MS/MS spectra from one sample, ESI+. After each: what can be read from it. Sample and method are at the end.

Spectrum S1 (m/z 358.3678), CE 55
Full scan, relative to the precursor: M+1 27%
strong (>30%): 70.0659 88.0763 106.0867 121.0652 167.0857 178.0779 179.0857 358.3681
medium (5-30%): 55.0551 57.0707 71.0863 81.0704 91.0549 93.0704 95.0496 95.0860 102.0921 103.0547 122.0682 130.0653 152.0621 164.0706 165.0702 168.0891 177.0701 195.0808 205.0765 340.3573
Composition C22H48NO2+; not identified further. RT 9.6 min.

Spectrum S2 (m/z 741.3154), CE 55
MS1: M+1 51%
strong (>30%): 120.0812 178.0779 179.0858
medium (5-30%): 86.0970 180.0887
Small ions: 120.0812 C8H10N+, 86.0970 C5H12N+. Often a marker: 120.0812 (phenylalanine immonium); isomers are possible. No confident formula. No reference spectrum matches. RT 9.7 min.

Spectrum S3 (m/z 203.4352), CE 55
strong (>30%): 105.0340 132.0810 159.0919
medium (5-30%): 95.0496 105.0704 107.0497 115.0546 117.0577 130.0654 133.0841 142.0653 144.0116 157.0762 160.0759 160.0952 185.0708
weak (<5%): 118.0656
No confident formula. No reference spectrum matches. RT 9.5 min.

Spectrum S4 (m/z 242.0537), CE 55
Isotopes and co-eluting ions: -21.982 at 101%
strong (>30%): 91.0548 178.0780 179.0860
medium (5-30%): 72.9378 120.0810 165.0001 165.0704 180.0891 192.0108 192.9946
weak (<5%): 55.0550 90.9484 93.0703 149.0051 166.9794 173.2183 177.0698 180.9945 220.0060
Small ions: 91.0548 C7H7+. Often a marker: 91.0548 (benzyl or tropylium); isomers are possible. No confident formula. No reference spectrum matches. RT 9.7 min.

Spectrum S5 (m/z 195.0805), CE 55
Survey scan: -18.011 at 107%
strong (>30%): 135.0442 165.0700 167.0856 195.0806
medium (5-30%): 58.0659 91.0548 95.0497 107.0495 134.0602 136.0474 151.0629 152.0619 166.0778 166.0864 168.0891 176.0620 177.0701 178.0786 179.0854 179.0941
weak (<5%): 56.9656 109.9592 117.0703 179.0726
Likely formula C14H10O ([M+H]+, ion C14H11O+). RT 9.7 min.
Chance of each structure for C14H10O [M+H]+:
9-phenanthrol, Oc1cc2ccccc2c2ccccc12: 0.06
9,10-epoxy-9,10-dihydrophenanthrene, c1ccc2c(c1)-c1ccccc1C1OC21: 0.04
1-Hydroxyphenanthrene, Oc1cccc2c1ccc1ccccc12: 0.03
something else: 0.87
Peak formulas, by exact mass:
91.0548: C7H7+
95.0497: C6H7O+
107.0495: C7H7O+
152.0619: C12H8+•
165.0700: C13H9+
167.0856: C13H11+
177.0701: C14H9+
195.0806: C14H11O+ precursor

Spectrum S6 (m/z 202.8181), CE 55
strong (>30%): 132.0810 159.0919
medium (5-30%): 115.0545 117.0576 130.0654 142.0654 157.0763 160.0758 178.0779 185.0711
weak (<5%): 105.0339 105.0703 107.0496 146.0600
No confident formula. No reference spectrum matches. The spectrum may be mixed. RT 9.5 min.

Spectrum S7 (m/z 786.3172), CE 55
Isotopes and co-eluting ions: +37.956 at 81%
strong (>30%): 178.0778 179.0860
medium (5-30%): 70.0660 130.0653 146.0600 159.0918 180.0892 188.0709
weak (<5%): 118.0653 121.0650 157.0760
Small ions: 159.0918 C10H11N2+, 130.0653 C9H8N+. No confident formula. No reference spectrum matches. RT 9.4 min.

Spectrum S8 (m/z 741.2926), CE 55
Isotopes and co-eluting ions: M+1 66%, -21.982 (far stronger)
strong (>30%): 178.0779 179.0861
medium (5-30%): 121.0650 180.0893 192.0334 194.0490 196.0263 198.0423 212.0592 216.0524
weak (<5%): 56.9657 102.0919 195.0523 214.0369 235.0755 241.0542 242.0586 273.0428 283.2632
Ion formula probably C46H42N2NaO6+. This ion alone may not settle the call. RT 9.6 min.
Peak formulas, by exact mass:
121.0650: C8H9O+
178.0779: C14H10+•
179.0861: C14H11+
198.0423: C11H6N2O2+•

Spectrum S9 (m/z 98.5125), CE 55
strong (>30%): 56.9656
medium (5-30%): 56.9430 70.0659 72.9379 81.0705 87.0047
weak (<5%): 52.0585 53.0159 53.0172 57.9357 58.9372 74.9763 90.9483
No confident formula. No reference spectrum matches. RT 9.8 min.

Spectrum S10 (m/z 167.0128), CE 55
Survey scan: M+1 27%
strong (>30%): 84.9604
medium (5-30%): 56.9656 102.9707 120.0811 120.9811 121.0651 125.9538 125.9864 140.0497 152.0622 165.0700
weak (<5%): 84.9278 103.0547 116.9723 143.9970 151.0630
No confident formula. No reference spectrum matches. RT 9.5 min.

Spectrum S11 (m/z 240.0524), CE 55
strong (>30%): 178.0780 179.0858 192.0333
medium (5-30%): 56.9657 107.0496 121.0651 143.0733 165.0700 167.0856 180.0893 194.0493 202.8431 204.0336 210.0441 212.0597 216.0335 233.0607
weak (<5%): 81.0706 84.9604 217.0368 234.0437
Small ions: 121.0651 C8H9O+, 107.0496 C7H7O+. No confident formula. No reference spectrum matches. RT 9.5 min.

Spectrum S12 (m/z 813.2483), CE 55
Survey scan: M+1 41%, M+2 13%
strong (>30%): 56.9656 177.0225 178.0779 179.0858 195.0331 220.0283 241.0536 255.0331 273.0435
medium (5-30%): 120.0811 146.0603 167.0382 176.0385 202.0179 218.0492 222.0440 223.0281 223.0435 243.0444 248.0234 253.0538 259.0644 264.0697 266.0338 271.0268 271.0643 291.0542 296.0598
Small ions: 146.0603 C9H8NO+, 120.0811 C8H10N+. No confident formula. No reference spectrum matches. RT 9.8 min.

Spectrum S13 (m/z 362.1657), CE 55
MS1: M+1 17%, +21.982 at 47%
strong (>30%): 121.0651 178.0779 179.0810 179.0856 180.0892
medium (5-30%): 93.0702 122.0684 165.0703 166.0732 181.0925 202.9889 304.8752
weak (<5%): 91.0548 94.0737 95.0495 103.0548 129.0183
Ion formula probably C23H22NO3+. The selected precursor is its M+2 isotope peak. RT 9.5 min.

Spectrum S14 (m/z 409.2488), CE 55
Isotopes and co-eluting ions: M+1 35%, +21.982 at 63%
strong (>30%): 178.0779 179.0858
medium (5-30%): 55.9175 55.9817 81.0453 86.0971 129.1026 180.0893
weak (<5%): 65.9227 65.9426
Ion formula probably C25H33N2O3+. RT 9.8 min.
Peak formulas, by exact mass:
81.0453: C4H5N2+
86.0971: C5H12N+
129.1026: C6H13N2O+
178.0779: C14H10+•
179.0858: C14H11+

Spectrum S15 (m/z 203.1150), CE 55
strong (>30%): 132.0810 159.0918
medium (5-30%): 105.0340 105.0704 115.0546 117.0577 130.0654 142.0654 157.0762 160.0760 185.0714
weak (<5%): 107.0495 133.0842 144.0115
Small ions: 159.0918 C10H11N2+, 157.0762 C10H9N2+, 105.0704 C8H9+. Often a marker: 159.0918 (tryptophan immonium); isomers are possible. No confident formula. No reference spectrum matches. The spectrum may be mixed. RT 9.4 min.

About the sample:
Sample origin: Bacteroides thetaiotaomicron
MS platform: Thermo Q-Exactive HF
Treatment: 13C-labelled inulin tracer
Strain: ATCC 29148
Method: Fmoc-derivatization-LC-HRMS
Material: microbial cells
Time: 24 h
This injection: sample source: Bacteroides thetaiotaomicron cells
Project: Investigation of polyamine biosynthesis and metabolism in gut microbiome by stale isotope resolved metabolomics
